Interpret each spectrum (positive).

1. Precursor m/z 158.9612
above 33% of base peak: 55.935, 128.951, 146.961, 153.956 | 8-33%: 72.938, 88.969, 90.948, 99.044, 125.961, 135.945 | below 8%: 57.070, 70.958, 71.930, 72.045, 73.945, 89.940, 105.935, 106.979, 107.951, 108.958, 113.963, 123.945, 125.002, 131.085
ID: Likely inorganic or metal-containing ion. RT 2.8 min.

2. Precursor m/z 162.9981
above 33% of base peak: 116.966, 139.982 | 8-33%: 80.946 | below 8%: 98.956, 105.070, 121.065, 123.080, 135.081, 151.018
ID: Likely inorganic or metal-containing ion. RT 2.6 min.

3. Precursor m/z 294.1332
above 33% of base peak: 121.065 [C8H9O+] | 8-33%: 72.045 [C3H6NO+], 98.060 [C5H8NO+], 147.080 [C10H11O+], 159.079, 161.096 [C11H13O+], 171.080 [C12H11O+], 188.106 [C12H14NO+], 189.090 [C12H13O2+], 206.116 | below 8%: 74.097 [C4H12N+], 126.055 [C6H8NO2+], 133.032, 145.065 [C10H9O+], 244.945, 294.136 [C15H20NO5+ (precursor)]
ID: Ion C15H20NO5+, likely [M+H]+ of C15H19NO5; structure open. RT 2.7 min.

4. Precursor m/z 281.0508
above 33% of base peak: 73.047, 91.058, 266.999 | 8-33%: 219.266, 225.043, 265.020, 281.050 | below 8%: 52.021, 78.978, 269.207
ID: Likely siloxane background ion. RT 2.7 min.

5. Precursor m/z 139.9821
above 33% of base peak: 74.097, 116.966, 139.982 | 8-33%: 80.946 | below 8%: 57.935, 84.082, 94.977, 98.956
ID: Likely inorganic or metal-containing ion. RT 2.6 min.

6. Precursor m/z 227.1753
above 33% of base peak: 86.097 [C5H12N+] | 8-33%: 114.092 [C6H12NO+], 154.159 [C10H20N+ (C2H3NO2 lost)], 182.153 [C11H20NO+ (CH3NO lost)], 199.180 [C11H23N2O+ (CO lost)], 227.176 [C12H23N2O2+ (precursor)] | below 8%: 69.070 [C5H9+], 90.977
ID: Tentatively Cyclo(L-leucyl-leucyl), CC(C)CC1NC(=O)C(CC(C)C)NC1=O or a related isomer (C12H22N2O2, [M+H]+). Likely class: Carboxylic acids and derivatives. RT 2.6 min.
Possible structures for C12H22N2O2 [M+H]+ (probability): Cyclo(L-leucyl-leucyl), CC(C)CC1NC(=O)C(CC(C)C)NC1=O (0.50); Cyclo-(Leu-Ile), CCC(C)C1N=C(O)C(CC(C)C)N=C1O (0.04); not listed (0.46)

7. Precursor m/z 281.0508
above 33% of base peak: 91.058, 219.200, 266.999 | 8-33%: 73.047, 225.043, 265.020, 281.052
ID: Likely siloxane background ion. RT 2.8 min.

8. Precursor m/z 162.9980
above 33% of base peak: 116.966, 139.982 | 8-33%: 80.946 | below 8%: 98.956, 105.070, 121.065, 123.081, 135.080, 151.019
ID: Likely inorganic or metal-containing ion. RT 2.7 min.

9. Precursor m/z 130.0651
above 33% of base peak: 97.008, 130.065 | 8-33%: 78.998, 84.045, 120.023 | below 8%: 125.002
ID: The ion is C9H8N+. Much of the strong signal is not assigned to this ion. RT 2.7 min.

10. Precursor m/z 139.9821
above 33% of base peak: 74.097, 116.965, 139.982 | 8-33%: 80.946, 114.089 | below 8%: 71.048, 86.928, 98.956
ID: Likely inorganic or metal-containing ion. RT 2.9 min.

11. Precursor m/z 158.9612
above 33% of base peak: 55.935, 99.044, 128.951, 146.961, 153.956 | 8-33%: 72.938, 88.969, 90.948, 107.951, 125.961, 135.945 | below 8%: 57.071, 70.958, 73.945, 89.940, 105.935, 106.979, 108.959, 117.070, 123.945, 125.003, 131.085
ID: Likely inorganic or metal-containing ion. RT 2.7 min.

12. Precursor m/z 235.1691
above 33% of base peak: 57.070 [C4H9+], 235.169 [C15H23O2+ (precursor)] | 8-33%: 179.107 [C11H15O2+ (C4H8 lost)] | below 8%: 173.934
ID: [M+H]+ of C15H22O2; probably 3,5-Ditert-butyl-4-hydroxybenzaldehyde, CC(C)(C)c1cc(C=O)cc(C(C)(C)C)c1O or a near isomer. RT 2.6 min.
Possible structures for C15H22O2 [M+H]+ (probability): 3,5-Ditert-butyl-4-hydroxybenzaldehyde, CC(C)(C)c1cc(C=O)cc(C(C)(C)C)c1O (0.48); 3,5-Di-tert-butylsalicylaldehyde, CC(C)(C)c1cc(C=O)c(O)c(C(C)(C)C)c1 (0.11); not listed (0.41)

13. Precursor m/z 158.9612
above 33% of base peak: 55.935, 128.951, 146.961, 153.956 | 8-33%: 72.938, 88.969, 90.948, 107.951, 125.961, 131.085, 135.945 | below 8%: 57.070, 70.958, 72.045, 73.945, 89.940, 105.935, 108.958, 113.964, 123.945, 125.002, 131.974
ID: Likely inorganic or metal-containing ion. RT 2.9 min.

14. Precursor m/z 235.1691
above 33% of base peak: 57.070 [C4H9+], 235.169 [C15H23O2+ (precursor)] | 8-33%: 179.106 [C11H15O2+ (C4H8 lost)] | below 8%: 54.044, 108.844
ID: Tentatively 3,5-Ditert-butyl-4-hydroxybenzaldehyde, CC(C)(C)c1cc(C=O)cc(C(C)(C)C)c1O or a related isomer (C15H22O2, [M+H]+). RT 2.8 min.
Possible structures for C15H22O2 [M+H]+ (probability): 3,5-Ditert-butyl-4-hydroxybenzaldehyde, CC(C)(C)c1cc(C=O)cc(C(C)(C)C)c1O (0.48); 3,5-Di-tert-butylsalicylaldehyde, CC(C)(C)c1cc(C=O)c(O)c(C(C)(C)C)c1 (0.09); 2-methylpropyl 4-tert-butylbenzoate, CC(C)COC(=O)c1ccc(C(C)(C)C)cc1 (0.03); not listed (0.40)

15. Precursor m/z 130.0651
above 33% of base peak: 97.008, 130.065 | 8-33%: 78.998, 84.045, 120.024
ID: The ion is C9H8N+. A better scan would help confirm this. Much of the strong signal is not assigned to this ion. RT 2.8 min.

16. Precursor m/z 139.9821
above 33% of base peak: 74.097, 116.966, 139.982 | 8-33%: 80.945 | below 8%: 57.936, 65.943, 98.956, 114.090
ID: Likely inorganic or metal-containing ion. RT 2.8 min.

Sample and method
Organisms in the study include: Pseudomonas fluorescens CHA0, Pseudomonas donghuensis, Pseudomonas chlororaphis
Instrument: Q Exactive HF
Preparation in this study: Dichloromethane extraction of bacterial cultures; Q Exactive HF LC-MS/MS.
Extract: dichloromethane
Title: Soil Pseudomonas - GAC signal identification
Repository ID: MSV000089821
